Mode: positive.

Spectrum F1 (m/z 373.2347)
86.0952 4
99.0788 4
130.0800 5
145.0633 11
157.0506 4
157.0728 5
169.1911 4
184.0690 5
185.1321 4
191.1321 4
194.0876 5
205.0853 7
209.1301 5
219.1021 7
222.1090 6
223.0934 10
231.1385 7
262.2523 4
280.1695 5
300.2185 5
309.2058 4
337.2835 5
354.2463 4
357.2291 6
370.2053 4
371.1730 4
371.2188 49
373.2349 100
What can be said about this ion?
Best ion formula, uncertain: C21H34NaO4+. Retention 8.3 min.

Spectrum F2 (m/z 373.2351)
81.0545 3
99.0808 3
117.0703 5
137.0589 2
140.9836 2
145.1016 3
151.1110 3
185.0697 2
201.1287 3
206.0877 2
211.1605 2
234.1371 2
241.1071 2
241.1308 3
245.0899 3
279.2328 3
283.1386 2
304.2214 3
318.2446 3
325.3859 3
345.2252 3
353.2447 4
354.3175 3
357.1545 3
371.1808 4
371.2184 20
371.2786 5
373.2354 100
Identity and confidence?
Best ion formula, uncertain: C21H34NaO4+. Retention 8.3 min.

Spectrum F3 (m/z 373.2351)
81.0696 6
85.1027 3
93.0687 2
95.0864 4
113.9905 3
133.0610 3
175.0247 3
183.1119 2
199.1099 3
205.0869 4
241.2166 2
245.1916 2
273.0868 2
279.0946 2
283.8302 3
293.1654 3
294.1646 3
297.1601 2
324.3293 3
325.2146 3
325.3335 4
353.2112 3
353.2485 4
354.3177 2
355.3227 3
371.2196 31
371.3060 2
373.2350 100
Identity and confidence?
Composition C21H34NaO4+; not identified further. Retention 8.3 min.

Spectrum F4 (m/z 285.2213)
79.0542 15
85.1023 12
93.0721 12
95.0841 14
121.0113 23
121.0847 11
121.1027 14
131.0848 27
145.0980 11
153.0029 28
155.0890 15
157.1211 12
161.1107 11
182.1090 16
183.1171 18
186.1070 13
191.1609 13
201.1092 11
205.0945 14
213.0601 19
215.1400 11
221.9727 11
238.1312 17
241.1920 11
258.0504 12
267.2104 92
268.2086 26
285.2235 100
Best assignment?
Mass differences fit H2O to 267.2104. By mass alone: 131.0848 C10H11+, 79.0542 C6H7+. Retention 8.3 min.

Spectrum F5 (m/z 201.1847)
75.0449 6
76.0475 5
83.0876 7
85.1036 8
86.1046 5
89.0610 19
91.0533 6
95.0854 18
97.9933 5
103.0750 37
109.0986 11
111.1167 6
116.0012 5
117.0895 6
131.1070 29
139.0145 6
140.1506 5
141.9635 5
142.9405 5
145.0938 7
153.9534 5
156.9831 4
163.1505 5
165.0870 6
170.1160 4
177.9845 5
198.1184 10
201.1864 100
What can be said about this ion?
By mass alone: 131.1070 C7H15O2+, 111.1167 C8H15+, 103.0750 C5H11O2+. Retention 8.4 min.

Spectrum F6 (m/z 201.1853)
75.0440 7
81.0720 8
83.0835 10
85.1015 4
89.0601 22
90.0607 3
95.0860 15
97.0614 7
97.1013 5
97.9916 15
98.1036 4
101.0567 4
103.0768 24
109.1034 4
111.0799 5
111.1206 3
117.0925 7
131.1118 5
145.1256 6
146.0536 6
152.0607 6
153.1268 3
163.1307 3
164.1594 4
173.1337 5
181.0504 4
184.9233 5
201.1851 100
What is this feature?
Composition C12H25O2+; not identified further. Retention 8.4 min.

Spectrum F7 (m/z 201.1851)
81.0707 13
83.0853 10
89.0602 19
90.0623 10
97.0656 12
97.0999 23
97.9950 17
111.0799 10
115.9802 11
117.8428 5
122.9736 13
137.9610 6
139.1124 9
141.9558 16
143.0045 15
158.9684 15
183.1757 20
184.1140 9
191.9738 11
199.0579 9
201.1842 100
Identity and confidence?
Best ion formula, uncertain: C12H25O2+. Retention 8.4 min.

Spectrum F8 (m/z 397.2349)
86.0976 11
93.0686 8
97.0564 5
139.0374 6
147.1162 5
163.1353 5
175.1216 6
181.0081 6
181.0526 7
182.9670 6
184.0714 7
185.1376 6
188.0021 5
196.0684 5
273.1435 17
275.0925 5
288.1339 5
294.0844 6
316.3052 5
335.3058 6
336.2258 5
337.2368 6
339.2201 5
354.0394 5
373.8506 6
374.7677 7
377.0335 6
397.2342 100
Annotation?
By mass alone: 147.1162 C11H15+. Retention 8.5 min.

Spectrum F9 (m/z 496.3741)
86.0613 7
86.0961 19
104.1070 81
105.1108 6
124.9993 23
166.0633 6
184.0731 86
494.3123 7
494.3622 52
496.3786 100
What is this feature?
Probably LPC O-17:0, C25H54NO6P, as [M+H]+. (p = 0.74). Retention 8.5 min.
Fragment ions: 86.0961 C5H12N+; 104.1070 C5H14NO+; 124.9993 C2H6O4P+; 166.0633 C5H13NO3P+; 184.0731 C5H15NO4P+; 496.3786 C25H55NO6P+ precursor

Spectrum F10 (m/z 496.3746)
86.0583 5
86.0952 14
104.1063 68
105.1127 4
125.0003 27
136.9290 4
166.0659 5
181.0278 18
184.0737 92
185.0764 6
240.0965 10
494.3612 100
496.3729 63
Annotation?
Composition C25H55NO6P+; not identified further. Class: Glycerophospholipids. (p = 0.99). Retention 8.5 min.
Fragment ions: 104.1063 C5H14NO+; 125.0003 C2H6O4P+; 184.0737 C5H15NO4P+; 496.3729 C25H55NO6P+ precursor

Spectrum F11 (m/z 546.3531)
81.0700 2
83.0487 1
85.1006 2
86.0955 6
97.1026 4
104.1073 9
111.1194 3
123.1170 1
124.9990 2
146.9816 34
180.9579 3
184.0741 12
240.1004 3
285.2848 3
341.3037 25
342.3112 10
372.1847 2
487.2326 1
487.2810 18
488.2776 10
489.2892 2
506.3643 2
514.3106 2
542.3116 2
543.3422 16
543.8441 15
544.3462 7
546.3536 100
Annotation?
Probably LPC 18:0, C26H54NO7P, as [M+Na]+. (p = 0.74). Retention 8.5 min.
Fragment ions: 81.0700 C6H9+; 83.0487 C5H7O+; 85.1006 C6H13+; 86.0955 C5H12N+; 104.1073 C5H14NO+; 123.1170 C9H15+; 146.9816 C2H5NaO4P+; 341.3037 C21H41O3+; 546.3536 C26H54NNaO7P+ precursor

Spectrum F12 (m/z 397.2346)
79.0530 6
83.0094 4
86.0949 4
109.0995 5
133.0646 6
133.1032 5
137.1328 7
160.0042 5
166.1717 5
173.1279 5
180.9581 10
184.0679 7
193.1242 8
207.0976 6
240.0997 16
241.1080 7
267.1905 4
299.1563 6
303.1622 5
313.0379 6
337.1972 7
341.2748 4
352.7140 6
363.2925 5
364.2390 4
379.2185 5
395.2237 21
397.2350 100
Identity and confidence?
By mass alone: 137.1328 C10H17+. Retention 8.5 min.

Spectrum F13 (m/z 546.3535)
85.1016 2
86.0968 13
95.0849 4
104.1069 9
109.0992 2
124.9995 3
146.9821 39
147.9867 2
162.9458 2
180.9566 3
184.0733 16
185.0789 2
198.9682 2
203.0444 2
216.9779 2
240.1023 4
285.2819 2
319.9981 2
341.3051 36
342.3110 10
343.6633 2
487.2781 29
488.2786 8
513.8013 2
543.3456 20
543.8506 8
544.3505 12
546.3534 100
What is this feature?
Probably LPC 18:0, C26H54NO7P, as [M+Na]+. (p = 0.75). Retention 8.5 min.
Fragment ions: 85.1016 C6H13+; 86.0968 C5H12N+; 95.0849 C7H11+; 104.1069 C5H14NO+; 146.9821 C2H5NaO4P+; 203.0444 C6H13NaO4P+; 341.3051 C21H41O3+; 487.2781 C23H45NaO7P+ loss of C3H9N; 546.3534 C26H54NNaO7P+ precursor

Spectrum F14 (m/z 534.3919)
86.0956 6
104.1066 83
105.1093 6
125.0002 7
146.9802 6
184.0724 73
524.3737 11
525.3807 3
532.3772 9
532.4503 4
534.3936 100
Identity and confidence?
Ion C28H57NO6P+, likely [M+H]+ of C28H56NO6P; structure open. (p = 0.92). Retention 8.5 min.
Fragment ions: 86.0956 C5H12N+; 104.1066 C5H14NO+; 125.0002 C2H6O4P+; 184.0724 C5H15NO4P+; 534.3936 C28H57NO6P+ precursor

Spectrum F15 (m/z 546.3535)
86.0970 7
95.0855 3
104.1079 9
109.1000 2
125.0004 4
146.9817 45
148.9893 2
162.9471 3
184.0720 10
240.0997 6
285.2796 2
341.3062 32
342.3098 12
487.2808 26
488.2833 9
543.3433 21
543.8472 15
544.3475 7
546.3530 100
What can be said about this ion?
Probably LPC 18:0, C26H54NO7P, as [M+Na]+. (p = 0.76). Retention 8.5 min.
Fragment ions: 86.0970 C5H12N+; 95.0855 C7H11+; 104.1079 C5H14NO+; 146.9817 C2H5NaO4P+; 184.0720 C9H12O4+•; 285.2796 C18H37O2+; 487.2808 C23H45NaO7P+ loss of C3H9N; 546.3530 C26H54NNaO7P+ precursor

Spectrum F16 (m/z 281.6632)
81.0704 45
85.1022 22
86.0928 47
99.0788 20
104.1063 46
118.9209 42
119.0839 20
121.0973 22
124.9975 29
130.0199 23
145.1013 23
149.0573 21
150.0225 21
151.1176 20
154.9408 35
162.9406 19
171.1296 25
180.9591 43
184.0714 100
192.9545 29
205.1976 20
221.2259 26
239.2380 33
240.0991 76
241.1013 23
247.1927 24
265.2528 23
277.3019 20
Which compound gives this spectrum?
By mass alone: 81.0704 C6H9+. Retention 8.6 min.

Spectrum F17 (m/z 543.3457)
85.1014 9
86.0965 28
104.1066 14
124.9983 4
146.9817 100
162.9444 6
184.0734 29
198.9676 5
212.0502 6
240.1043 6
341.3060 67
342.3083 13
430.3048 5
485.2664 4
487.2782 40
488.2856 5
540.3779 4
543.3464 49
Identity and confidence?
By mass alone: 104.1066 C5H14NO+, 86.0965 C5H12N+, 85.1014 C6H13+. Retention 8.6 min.

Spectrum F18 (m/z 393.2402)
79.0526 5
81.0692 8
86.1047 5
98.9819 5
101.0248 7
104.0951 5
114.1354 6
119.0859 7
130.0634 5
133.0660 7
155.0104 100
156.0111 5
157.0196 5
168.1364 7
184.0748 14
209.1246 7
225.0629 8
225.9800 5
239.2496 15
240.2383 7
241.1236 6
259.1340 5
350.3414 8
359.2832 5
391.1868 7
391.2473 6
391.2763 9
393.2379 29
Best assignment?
Best ion formula, uncertain: C19H38O6P+. A better scan would help confirm this. (p = 0.83). Retention 8.6 min.
Fragment ions: 81.0692 C6H9+; 119.0859 C9H11+; 155.0104 C3H8O5P+; 393.2379 C19H38O6P+ precursor

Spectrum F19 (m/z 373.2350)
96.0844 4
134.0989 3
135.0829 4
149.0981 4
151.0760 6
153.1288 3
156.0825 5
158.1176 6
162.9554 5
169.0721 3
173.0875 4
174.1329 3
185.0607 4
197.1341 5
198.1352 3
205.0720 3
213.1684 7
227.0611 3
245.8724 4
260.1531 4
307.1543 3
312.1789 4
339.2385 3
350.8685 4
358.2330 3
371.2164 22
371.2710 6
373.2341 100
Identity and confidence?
Best ion formula, uncertain: C21H34NaO4+. A better scan would help confirm this. Retention 8.6 min.

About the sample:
Sample origin: Homo sapiens
MS platform: maXis 4G
Preparation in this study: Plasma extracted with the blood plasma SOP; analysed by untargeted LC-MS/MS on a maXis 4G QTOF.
Clinical group: healthy
Material: blood plasma
Project: Nobel twin study blood plasma
